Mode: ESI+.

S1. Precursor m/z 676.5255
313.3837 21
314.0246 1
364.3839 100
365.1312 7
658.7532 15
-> Ion formula C37H75NO7P+; adduct and structure open. A better scan would help confirm this. Much of the strong signal is not assigned to this ion. Eluted at 3478 s.

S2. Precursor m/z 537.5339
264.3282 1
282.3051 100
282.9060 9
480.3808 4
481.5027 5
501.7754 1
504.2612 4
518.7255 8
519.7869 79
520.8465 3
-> Best ion formula, uncertain: C34H69N2O2+. A better scan would help confirm this. Eluted at 3480 s.

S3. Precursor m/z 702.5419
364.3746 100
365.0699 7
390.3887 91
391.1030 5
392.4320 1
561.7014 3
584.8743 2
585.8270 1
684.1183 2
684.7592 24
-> Ion formula C39H77NO7P+; adduct and structure open. A better scan would help confirm this. Much of the strong signal is not assigned to this ion. Eluted at 3488 s.

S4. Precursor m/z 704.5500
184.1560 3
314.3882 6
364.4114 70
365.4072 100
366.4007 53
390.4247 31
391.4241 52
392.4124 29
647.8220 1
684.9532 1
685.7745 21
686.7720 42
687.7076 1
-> Best ion formula, uncertain: C39H77NO7P+. What was isolated is the M+2 isotope of that ion. Eluted at 3494 s.

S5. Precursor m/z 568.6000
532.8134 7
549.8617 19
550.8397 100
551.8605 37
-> Best ion formula, uncertain: C37H78NO2+. A better scan would help confirm this. Eluted at 3494 s.

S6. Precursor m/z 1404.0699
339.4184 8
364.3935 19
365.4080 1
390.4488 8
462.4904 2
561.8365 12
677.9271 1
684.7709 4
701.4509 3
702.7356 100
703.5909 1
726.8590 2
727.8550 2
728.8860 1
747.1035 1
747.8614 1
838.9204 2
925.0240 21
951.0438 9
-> Ion formula C78H153N2O14P2+; adduct and structure open. Another ion of the same compound would help confirm this. Much of the strong signal is not assigned to this ion. Eluted at 3495 s.

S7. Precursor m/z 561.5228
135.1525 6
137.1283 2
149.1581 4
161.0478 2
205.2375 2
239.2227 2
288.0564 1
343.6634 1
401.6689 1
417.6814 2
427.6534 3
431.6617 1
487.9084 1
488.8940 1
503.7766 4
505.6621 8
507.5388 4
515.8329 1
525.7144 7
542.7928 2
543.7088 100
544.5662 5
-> Best ion formula, uncertain: C37H69O3+. A better scan would help confirm this. Much of the strong signal is not assigned to this ion. Eluted at 3497 s.

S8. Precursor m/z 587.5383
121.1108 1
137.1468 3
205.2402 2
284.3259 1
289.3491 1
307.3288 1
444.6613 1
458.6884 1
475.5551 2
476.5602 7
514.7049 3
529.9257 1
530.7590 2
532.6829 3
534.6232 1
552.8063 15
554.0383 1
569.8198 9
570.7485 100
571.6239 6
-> Best ion formula, uncertain: C39H71O3+. A better scan would help confirm this. Much of the strong signal is not assigned to this ion. Eluted at 3516 s.

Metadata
Sample origin: Homo sapiens
Acquired on: LTQ Orbitrap Velos
Sample metadata: method: lipidomics LC-MS/MS positive mode, HSS T3 column, LTQ Orbitrap Velos; time: 48 h; material: primary human airway epithelial cells; treatment: icMERS-CoV infection
Data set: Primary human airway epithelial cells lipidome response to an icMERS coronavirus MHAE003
